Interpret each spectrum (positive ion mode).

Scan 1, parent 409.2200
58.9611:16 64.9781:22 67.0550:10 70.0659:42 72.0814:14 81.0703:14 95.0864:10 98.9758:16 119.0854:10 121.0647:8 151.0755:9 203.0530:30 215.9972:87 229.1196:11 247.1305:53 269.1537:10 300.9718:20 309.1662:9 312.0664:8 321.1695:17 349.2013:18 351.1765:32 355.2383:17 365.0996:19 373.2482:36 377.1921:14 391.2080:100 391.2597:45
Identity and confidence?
By mass alone: 119.0854 C9H11+, 95.0864 C7H11+, 81.0703 C6H9+, 72.0814 C4H10N+, 70.0659 C4H8N+, 67.0550 C5H7+. Commonly read as 70.0659 (proline immonium), though other structures fit. Formula: undetermined. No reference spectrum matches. The spectrum may be mixed. Retention time: 5.8 min. Energy setting: 40.

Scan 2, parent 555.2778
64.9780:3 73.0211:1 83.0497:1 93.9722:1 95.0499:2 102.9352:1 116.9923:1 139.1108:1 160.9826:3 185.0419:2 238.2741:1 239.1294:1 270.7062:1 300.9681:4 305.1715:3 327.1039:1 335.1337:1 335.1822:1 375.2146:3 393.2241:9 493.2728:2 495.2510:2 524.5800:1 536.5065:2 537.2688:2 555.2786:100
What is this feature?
Best ion formula, uncertain: C26H44NaO11+. Retention time: 5.8 min. Energy setting: 40.

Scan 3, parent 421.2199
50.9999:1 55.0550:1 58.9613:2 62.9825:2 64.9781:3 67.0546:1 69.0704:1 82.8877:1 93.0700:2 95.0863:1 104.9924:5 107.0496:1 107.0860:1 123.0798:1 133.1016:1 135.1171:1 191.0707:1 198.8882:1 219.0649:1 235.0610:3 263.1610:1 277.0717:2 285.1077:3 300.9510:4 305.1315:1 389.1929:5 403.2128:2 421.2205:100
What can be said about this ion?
Best ion formula, uncertain: C21H34NaO7+. Retention time: 5.8 min. Energy setting: 40.

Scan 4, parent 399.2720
237.1098:1 311.2201:1[C16H32NaO4+ (C4H8O2 lost)] 339.2514:1[C18H36NaO4+ (C2H4O2 lost)] 399.2710:100[precursor]
What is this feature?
Best ion formula, uncertain: C20H40NaO6+. (p = 0.83). Retention time: 5.8 min. Energy setting: 40.

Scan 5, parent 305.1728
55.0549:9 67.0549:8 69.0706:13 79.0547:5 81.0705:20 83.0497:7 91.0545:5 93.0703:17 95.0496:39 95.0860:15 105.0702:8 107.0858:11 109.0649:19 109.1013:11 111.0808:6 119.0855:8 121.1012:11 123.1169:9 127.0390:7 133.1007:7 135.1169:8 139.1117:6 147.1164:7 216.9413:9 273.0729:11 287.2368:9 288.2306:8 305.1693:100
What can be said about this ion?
By mass alone: 135.1169 C10H15+, 123.1169 C9H15+, 121.1012 C9H13+, 119.0855 C9H11+, 111.0808 C7H11O+, 109.1013 C8H13+, 109.0649 C7H9O+, 107.0858 C8H11+, 105.0702 C8H9+, 95.0860 C7H11+, 95.0496 C6H7O+, 93.0703 C7H9+, 91.0545 C7H7+, 83.0497 C5H7O+, 81.0705 C6H9+, 79.0547 C6H7+, 69.0706 C5H9+, 67.0549 C5H7+, 55.0549 C4H7+. Formula: undetermined. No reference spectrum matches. The spectrum may be mixed. Retention time: 5.8 min. Energy setting: 40.

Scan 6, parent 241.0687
58.0659:24 67.0548:15[C5H7+] 69.0342:32[C4H5O+] 69.0706:21[C5H9+] 81.0706:29[C6H9+] 83.0498:32[C5H7O+] 83.0863:17[C6H11+] 93.0703:45[C7H9+] 95.0860:26[C7H11+] 107.0861:19 111.0807:35[C7H11O+] 121.1012:16 129.0549:21[C6H9O3+] 129.0914:25[C7H13O2+] 135.1169:20 139.0751:17[C8H11O2+] 157.0864:30[C8H13O3+ (CHNaO3 lost)] 159.1172:16 177.0890:14 177.1274:31 181.0500:21[C9H9O4+ (H5NaO2 lost)] 195.1379:51 209.1150:100 223.1315:23 227.0212:26 227.1283:16 229.0014:59 241.0683:85[precursor]
Annotation?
Ion C9H14NaO6+, likely [M+Na]+ of C9H14O6; structure open. This scan alone may not settle the call. (p = 0.76) The spectrum may be mixed. Retention time: 5.8 min. Energy setting: 40.

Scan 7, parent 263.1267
55.0549:20[C4H7+] 79.0546:25[C6H7+] 81.0702:28[C6H9+] 84.9602:37 85.0288:16[C4H5O2+] 91.0542:15[C7H7+] 93.0703:20[C7H9+] 95.0856:15[C7H11+] 100.0761:16 105.0698:17[C8H9+] 109.0652:22[C7H9O+] 109.1014:20[C8H13+] 119.0858:33[C9H11+] 121.0650:16[C8H9O+] 121.1011:18[C9H13+] 122.0711:39 131.0851:23[C10H11+] 135.0801:32[C9H11O+] 145.0641:17 151.0759:21[C9H11O2+] 163.0759:32[C10H11O2+] 205.0842:17 205.1230:17[C13H17O2+ (C2H2O2 lost)] 209.0813:29[C11H13O4+ (C4H6 lost)] 216.8357:23 216.8723:24 233.1150:16 247.1315:100
What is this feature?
Best ion formula, uncertain: C15H19O4+. The call may need more than this one scan. (p = 0.67). Retention time: 5.8 min. Energy setting: 40.

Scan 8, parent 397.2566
225.1098:1[C10H18NaO4+] 300.9697:1 309.2036:1[C16H30NaO4+ (C4H8O2 lost)] 337.2347:1[C18H34NaO4+ (C2H4O2 lost)] 367.2451:1[C19H36NaO5+ (CH2O lost)] 379.2448:1[C20H36NaO5+ (H2O lost)] 397.2558:100[precursor]
What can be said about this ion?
Ion C20H38NaO6+, likely [M+Na]+ of C20H38O6; structure open. (p = 0.85). Retention time: 5.8 min. Energy setting: 40.

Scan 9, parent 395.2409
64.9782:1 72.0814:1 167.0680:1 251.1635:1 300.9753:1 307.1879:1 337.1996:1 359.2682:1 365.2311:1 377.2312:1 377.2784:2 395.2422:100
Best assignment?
Best ion formula, uncertain: C20H36NaO6+. Retention time: 5.8 min. Energy setting: 40.

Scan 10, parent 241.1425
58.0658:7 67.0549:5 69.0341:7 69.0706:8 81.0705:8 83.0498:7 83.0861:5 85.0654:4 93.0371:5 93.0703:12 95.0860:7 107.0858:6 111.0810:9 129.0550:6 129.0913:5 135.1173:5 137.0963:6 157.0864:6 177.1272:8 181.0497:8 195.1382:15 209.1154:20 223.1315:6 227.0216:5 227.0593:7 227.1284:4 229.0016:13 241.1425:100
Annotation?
Precursor loses H2O to 223.1315, CH2O2 to 195.1382, CH2O2 + H2O to 177.1272, C6H10O4 to 95.0860. By mass alone: 157.0864 C8H13O3+, 135.1173 C10H15+, 129.0913 C7H13O2+, 129.0550 C6H9O3+, 111.0810 C7H11O+, 107.0858 C8H11+, 95.0860 C7H11+, 93.0703 C7H9+, 85.0654 C5H9O+, 83.0861 C6H11+, 83.0498 C5H7O+, 81.0705 C6H9+, 69.0706 C5H9+, 69.0341 C4H5O+, 67.0549 C5H7+, 58.0658 C3H8N+. Formula: undetermined. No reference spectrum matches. The spectrum may be mixed. Retention time: 5.8 min. Energy setting: 40.

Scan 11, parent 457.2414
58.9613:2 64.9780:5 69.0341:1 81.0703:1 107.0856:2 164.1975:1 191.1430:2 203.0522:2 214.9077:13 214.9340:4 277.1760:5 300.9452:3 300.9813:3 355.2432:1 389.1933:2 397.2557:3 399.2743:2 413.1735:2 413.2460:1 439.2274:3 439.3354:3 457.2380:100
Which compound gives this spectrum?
By mass alone: 107.0856 C8H11+, 81.0703 C6H9+, 69.0341 C4H5O+. Formula: undetermined. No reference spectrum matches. The spectrum may be mixed. Retention time: 5.8 min. Energy setting: 40.

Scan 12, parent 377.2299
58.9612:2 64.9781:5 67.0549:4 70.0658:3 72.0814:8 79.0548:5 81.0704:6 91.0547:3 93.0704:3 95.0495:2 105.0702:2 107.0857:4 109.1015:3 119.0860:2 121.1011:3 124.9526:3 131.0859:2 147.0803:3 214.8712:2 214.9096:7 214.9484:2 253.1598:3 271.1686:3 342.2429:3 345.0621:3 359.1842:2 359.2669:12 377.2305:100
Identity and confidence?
By mass alone: 131.0859 C10H11+, 121.1011 C9H13+, 119.0860 C9H11+, 109.1015 C8H13+, 107.0857 C8H11+, 105.0702 C8H9+, 95.0495 C6H7O+, 93.0704 C7H9+, 91.0547 C7H7+, 81.0704 C6H9+, 79.0548 C6H7+, 72.0814 C4H10N+, 70.0658 C4H8N+, 67.0549 C5H7+. Commonly read as 91.0547 (benzyl or tropylium), 70.0658 (proline immonium), though other structures fit. Formula: undetermined. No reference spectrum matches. The spectrum may be mixed. Retention time: 5.8 min. Energy setting: 40.

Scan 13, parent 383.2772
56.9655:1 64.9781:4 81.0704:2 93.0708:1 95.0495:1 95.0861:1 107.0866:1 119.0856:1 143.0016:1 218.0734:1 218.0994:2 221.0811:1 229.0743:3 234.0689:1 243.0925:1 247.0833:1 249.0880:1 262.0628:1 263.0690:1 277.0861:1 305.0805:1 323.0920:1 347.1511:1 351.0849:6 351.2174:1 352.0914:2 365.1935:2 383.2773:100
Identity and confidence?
By mass alone: 119.0856 C9H11+, 107.0866 C8H11+, 95.0861 C7H11+, 95.0495 C6H7O+, 93.0708 C7H9+, 81.0704 C6H9+. Formula: undetermined. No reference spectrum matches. The spectrum may be mixed. Retention time: 5.8 min. Energy setting: 40.

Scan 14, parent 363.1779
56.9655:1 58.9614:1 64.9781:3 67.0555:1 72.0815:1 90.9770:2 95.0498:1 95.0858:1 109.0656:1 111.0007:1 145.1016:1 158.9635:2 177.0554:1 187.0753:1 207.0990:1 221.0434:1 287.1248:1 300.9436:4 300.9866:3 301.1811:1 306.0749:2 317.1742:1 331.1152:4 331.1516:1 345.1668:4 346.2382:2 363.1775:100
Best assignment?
Best ion formula, uncertain: C18H28NaO6+. Retention time: 5.8 min. Energy setting: 40.

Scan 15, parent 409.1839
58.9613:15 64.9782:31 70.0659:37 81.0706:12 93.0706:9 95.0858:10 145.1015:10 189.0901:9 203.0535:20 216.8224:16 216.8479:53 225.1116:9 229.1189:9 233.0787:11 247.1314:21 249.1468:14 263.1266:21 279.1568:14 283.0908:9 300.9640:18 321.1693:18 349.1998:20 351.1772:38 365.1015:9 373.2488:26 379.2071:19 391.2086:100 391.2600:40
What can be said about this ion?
By mass alone: 145.1015 C11H13+, 95.0858 C7H11+, 93.0706 C7H9+, 81.0706 C6H9+, 70.0659 C4H8N+. Commonly read as 70.0659 (proline immonium), though other structures fit. Formula: undetermined. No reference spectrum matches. The spectrum may be mixed. Retention time: 5.8 min. Energy setting: 40.

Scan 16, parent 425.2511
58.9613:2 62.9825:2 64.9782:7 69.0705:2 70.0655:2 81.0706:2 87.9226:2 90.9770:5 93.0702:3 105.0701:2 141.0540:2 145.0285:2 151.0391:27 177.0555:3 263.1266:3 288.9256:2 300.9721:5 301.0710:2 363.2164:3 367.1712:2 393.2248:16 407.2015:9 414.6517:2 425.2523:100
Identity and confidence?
Precursor loses CH4O to 393.2248. By mass alone: 105.0701 C8H9+, 93.0702 C7H9+, 81.0706 C6H9+, 70.0655 C4H8N+, 69.0705 C5H9+. Formula: undetermined. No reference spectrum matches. The spectrum may be mixed. Retention time: 5.8 min. Energy setting: 40.

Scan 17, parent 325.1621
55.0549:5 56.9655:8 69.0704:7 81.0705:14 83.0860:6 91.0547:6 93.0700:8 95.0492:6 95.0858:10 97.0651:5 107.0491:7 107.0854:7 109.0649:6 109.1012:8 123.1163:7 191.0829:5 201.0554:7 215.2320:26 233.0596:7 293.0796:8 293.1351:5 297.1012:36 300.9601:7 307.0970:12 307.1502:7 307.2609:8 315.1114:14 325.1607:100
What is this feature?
Ion C15H26NaO6+, likely [M+Na]+ of C15H26O6; structure open. The spectrum may be mixed. Retention time: 5.8 min. Energy setting: 40.

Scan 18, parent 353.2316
64.9781:11 69.0704:8[C5H9+] 81.0704:16[C6H9+] 91.0548:7[C7H7+] 93.0703:10[C7H9+] 95.0495:10[C6H7O+] 95.0861:10[C7H11+] 104.9927:7 105.0701:7[C8H9+] 107.0857:8[C8H11+] 109.0653:9[C7H9O+] 109.1015:10[C8H13+] 119.0850:8[C9H11+] 123.1170:8[C9H15+] 137.0961:7[C9H13O+] 149.0967:9[C10H13O+] 191.0704:7[C11H11O3+] 215.2094:17 215.2481:8 285.1072:48 300.9650:8 317.2115:8[C20H29O3+ (2 H2O lost)] 321.0765:20 321.1671:16 335.0917:9 335.1830:9 335.2234:15[C20H31O4+ (H2O lost)] 353.2319:100[precursor]
Which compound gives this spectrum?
Best ion formula, uncertain: C20H33O5+. (p = 0.78) The spectrum may be mixed. Retention time: 5.8 min. Energy setting: 40.

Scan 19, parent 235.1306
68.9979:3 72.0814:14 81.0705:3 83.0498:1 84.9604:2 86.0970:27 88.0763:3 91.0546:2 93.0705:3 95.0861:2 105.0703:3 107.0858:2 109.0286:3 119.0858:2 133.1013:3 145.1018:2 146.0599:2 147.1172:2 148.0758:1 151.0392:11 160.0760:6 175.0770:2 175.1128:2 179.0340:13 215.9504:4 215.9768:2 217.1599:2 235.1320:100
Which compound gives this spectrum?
By mass alone: 107.0858 C8H11+, 95.0861 C7H11+, 93.0705 C7H9+, 88.0763 C4H10NO+, 86.0970 C5H12N+, 83.0498 C5H7O+, 81.0705 C6H9+, 72.0814 C4H10N+. Commonly read as 86.0970 (leucine or isoleucine immonium), though other structures fit. Formula: undetermined. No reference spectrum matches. The spectrum may be mixed. Retention time: 5.8 min. Energy setting: 40.

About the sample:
Species: Triticum aestivum
MS platform: Thermo Q Exactive HF-X Orbitrap
Sample metadata: method: positive polarity, C18; material: grain; strain: Zhengmai 7698; extract: 80% methanol; sample source: wheat grains; chromatography: Reversed phase; Thermo Hypersil GOLD C18 (100 x 2.1mm, 1.9um)
Dataset: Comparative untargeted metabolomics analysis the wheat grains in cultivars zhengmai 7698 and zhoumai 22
